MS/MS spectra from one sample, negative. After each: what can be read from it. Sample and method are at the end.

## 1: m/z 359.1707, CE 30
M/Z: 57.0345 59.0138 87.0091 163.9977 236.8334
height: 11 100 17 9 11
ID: Assigned ions: 87.0091 C3H3O3-, 59.0138 C2H3O2-. Tentative composition C17H27O8-. (p = 0.90) The spectrum may be mixed. Retention time: 9.1 min.

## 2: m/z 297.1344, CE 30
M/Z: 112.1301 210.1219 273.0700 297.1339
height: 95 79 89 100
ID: Tentative composition C15H21O6-. A better scan would help confirm this. The spectrum may be mixed. Retention time: 9.1 min.

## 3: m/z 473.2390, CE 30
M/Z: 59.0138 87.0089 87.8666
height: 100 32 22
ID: Tentative composition C23H37O10-. A better scan would help confirm this. (p = 0.71) The spectrum may be mixed. Retention time: 9.1 min.

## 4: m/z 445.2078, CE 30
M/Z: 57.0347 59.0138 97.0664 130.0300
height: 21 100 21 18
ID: Ion formula C21H33O10-; adduct and structure open. A better scan would help confirm this. (p = 0.97) The spectrum may be mixed. Retention time: 9.1 min.

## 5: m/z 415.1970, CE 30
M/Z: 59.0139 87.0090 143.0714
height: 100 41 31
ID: Tentative composition C20H31O9-. (p = 0.71) The spectrum may be mixed. Retention time: 9.1 min.

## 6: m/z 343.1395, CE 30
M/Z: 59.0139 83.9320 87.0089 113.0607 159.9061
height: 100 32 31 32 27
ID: Fragment formulas: 113.0607 C6H9O2-, 87.0089 C3H3O3-, 59.0139 C2H3O2-. Tentative composition C16H23O8-. (p = 0.67) The spectrum may be mixed. Retention time: 9.1 min.

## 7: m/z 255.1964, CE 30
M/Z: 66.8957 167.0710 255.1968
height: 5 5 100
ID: Tentative composition C15H27O3-. A better scan would help confirm this. The spectrum may be mixed. Retention time: 9.1 min.

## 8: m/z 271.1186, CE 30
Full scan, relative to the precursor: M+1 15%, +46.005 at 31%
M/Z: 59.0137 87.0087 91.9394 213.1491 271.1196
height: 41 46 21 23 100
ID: Main product ions: 87.0087 C3H3O3-, 59.0137 C2H3O2-. Tentative composition C13H19O6-. (p = 0.68). Retention time: 9.1 min.

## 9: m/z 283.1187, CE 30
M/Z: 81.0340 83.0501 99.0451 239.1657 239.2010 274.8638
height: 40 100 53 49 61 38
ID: C14H19O6-; most likely C14H20O6 as [M-H]-. No structure assigned. A better scan would help confirm this. (p = 0.75) The spectrum may be mixed. Retention time: 9.1 min.

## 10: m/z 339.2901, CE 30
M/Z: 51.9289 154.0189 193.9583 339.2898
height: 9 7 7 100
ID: Tentative composition C21H39O3-. The spectrum may be mixed. Retention time: 9.1 min.

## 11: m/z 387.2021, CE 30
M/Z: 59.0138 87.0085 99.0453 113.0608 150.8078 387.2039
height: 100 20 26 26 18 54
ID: Peaks explained: 113.0608 C6H9O2-, 99.0453 C5H7O2-, 87.0085 C3H3O3-, 59.0138 C2H3O2-. Tentative composition C19H31O8-. (p = 0.89) The spectrum may be mixed. Retention time: 9.1 min.

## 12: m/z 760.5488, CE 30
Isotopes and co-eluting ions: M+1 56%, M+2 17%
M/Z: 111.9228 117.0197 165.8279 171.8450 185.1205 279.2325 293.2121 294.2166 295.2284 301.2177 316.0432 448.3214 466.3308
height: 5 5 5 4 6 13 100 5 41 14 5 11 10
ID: Main product ions: 466.3308 C23H49NO6P-, 301.2177 C20H29O2-, 295.2284 C18H31O3-, 293.2121 C18H29O3-, 279.2325 C18H31O2-, 117.0197 C4H5O4-. A weak lead: PE O-36:2;O2, C41H80NO9P, [M-H]-. (p = 0.59). Retention time: 9.1 min.

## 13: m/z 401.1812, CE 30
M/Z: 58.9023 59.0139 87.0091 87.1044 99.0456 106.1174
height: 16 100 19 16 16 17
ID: Fragments: 99.0456 C5H7O2-, 87.0091 C3H3O3-, 59.0139 C2H3O2-. Tentative composition C19H29O9-. (p = 0.75) The spectrum may be mixed. Retention time: 9.1 min.

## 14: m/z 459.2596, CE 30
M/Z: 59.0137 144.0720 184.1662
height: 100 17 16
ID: Tentative composition C23H39O9-. (p = 0.54) The spectrum may be mixed. Retention time: 9.1 min.

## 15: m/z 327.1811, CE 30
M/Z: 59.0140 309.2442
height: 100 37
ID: Tentative composition C17H27O6-. (p = 0.62) The spectrum may be mixed. Retention time: 9.1 min.

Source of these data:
Sample origin: Caenorhabditis elegans
Mass spectrometer: Thermo Orbitrap ID-X Tribrid
Study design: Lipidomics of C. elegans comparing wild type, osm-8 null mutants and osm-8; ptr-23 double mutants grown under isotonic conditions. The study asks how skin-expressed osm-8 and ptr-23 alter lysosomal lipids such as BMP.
Material: whole worms (day 1 adults)
Medium: NGM plates with OP50, 51 mM NaCl
Genotype: wild type
Time: day 1 adult
Method: negative mode lipidomics, C18
Study: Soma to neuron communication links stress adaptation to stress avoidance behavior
